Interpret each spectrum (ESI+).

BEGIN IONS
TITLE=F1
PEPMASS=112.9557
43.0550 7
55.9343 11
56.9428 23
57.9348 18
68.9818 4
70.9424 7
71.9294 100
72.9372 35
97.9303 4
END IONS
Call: Likely inorganic or metal-containing ion.

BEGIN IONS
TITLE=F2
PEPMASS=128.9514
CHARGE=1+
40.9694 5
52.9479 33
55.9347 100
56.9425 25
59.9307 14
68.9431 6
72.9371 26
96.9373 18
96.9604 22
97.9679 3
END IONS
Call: Likely inorganic or metal-containing ion.

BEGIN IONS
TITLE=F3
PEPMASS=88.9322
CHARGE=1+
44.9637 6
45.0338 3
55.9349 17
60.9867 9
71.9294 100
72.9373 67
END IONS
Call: Likely inorganic or metal-containing ion.

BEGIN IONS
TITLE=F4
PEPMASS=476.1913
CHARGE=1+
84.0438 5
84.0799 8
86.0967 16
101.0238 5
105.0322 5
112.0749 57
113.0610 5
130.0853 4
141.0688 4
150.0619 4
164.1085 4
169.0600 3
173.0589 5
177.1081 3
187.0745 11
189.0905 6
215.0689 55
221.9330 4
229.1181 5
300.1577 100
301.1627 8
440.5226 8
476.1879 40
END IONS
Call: Losses from the precursor: C6H8O6 to 300.1577. Assigned ions: 300.1577 C18H22NO3+, 215.0689 C13H11O3+, 187.0745 C12H11O2+, 112.0749 C6H10NO+, 86.0967 C5H12N+, 84.0799 C5H10N+. Ion C24H30NO9+, likely [M+H]+ of C24H29NO9; structure open.

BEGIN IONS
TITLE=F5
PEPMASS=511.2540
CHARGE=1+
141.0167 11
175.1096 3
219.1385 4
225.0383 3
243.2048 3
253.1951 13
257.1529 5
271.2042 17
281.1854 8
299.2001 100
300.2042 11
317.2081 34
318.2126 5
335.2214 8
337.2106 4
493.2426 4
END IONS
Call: Main product ions: 335.2214 C20H31O4+, 299.2001 C20H27O2+, 271.2042 C19H27O+, 257.1529 C17H21O2+, 253.1951 C19H25+. Ion C26H39O10+, likely [M+H]+ of C26H38O10; structure open.

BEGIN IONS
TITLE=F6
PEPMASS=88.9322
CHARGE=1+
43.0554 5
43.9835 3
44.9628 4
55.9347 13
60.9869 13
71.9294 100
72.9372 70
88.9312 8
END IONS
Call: Likely inorganic or metal-containing ion.

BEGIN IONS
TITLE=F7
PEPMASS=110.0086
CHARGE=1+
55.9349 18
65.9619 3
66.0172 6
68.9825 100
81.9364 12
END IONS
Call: Likely inorganic or metal-containing ion.

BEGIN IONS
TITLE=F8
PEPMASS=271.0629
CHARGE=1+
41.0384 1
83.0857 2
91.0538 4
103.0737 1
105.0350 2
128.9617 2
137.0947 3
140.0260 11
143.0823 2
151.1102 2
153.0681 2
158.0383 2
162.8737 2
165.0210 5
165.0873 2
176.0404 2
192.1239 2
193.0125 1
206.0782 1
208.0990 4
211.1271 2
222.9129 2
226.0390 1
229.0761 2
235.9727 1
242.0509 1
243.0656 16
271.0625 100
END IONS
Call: Peaks explained: 165.0210 C8H6ClN2+, 140.0260 C7H7ClN+. Ion formula C15H12ClN2O+; adduct and structure open.

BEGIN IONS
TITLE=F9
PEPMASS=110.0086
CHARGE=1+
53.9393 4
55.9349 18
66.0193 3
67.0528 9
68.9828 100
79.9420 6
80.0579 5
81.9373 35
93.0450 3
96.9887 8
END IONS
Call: Likely inorganic or metal-containing ion.

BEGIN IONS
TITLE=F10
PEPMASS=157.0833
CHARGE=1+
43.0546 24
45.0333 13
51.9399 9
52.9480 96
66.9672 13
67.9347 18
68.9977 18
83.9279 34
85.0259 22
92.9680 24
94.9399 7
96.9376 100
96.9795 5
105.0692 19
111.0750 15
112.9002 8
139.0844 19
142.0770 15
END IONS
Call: Likely inorganic or metal-containing ion.

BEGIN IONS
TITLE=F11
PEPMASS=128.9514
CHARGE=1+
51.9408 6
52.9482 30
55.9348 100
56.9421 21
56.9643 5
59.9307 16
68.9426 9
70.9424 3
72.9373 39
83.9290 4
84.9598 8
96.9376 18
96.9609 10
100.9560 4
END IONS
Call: Likely inorganic or metal-containing ion.

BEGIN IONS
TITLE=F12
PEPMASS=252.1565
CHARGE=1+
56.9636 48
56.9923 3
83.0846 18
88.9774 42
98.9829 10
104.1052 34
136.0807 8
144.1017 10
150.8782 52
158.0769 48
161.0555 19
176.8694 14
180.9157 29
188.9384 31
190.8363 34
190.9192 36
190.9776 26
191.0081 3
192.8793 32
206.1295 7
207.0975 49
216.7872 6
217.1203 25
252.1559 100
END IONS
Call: Losses from the precursor: C2H7N to 207.0975. Low-mass fragments fit 144.1017 C7H14NO2+.

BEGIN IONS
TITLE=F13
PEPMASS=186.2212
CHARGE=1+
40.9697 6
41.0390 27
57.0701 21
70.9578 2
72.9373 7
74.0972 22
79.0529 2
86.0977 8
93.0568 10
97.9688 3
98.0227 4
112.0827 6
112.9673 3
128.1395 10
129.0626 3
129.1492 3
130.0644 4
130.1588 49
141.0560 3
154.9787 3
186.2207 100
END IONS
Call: Losses from the precursor: C4H8 to 130.1588. Tentative composition C12H28N+. The call may need more than this one scan.

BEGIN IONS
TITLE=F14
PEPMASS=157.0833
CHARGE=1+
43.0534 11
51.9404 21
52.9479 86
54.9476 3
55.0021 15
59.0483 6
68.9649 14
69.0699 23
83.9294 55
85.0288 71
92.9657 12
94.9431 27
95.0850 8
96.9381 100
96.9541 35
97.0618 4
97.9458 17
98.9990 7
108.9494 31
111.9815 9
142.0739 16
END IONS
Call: Low-mass fragments fit 85.0288 C4H5O2+, 59.0483 C3H7O+, 43.0534 C3H7+.

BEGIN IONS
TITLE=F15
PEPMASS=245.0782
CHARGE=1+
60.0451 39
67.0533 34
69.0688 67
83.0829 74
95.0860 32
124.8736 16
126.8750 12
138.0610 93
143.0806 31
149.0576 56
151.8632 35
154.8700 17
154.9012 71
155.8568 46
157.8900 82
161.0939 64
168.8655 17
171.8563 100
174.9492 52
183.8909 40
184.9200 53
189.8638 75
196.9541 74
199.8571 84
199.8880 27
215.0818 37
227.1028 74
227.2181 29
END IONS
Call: Fragments: 161.0939 C9H14NaO+, 149.0576 C7H10NaO2+, 95.0860 C7H11+, 69.0688 C5H9+, 67.0533 C5H7+. Tentative composition C12H14NaO4+. Much of the strong signal is not assigned to this ion.

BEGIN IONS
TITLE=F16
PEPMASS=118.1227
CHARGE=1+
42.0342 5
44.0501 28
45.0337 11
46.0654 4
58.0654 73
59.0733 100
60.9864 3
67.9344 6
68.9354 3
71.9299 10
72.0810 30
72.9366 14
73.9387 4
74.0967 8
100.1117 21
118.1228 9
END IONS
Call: Losses from the precursor: H2O to 100.1117, C2H6O to 72.0810. [M+H]+ of C6H15NO, probably N,N-Diethylethanolamine, CCN(CC)CCO. Class: Organonitrogen compounds.
Chance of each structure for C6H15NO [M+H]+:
- N,N-Diethylethanolamine, CCN(CC)CCO: 79%
- none of these: 21%

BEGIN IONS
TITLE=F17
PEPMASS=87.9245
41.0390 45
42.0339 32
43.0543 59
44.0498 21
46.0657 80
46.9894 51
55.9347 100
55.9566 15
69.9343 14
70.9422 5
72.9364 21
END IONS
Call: Unknown.

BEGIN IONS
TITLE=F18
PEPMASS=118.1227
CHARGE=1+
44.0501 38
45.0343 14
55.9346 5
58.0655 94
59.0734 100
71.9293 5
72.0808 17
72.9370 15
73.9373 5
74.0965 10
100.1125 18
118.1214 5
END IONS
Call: Losses from the precursor: H2O to 100.1125, C2H6O to 72.0808. Fragment formulas: 100.1125 C6H14N+, 74.0965 C4H12N+, 72.0808 C4H10N+, 58.0655 C3H8N+, 45.0343 C2H5O+, 44.0501 C2H6N+. [M+H]+ of C6H15NO, probably N,N-Diethylethanolamine, CCN(CC)CCO. Class: Organonitrogen compounds.
Chance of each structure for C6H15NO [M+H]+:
- N,N-Diethylethanolamine, CCN(CC)CCO: 79%
- none of these: 21%

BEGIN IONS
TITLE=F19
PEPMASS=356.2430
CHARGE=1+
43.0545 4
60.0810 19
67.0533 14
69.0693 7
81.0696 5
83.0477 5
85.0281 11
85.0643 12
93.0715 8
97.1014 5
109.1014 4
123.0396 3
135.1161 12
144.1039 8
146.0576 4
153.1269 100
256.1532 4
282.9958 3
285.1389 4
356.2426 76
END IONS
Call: Ion C19H34NO5+, likely [M+H]+ of C19H33NO5; structure open.

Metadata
Organism or sample type: Homo sapiens
Instrument: 6545 Q-TOF LC/MS
Title: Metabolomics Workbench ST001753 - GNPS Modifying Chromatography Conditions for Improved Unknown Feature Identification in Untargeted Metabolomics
Keywords: GNPS
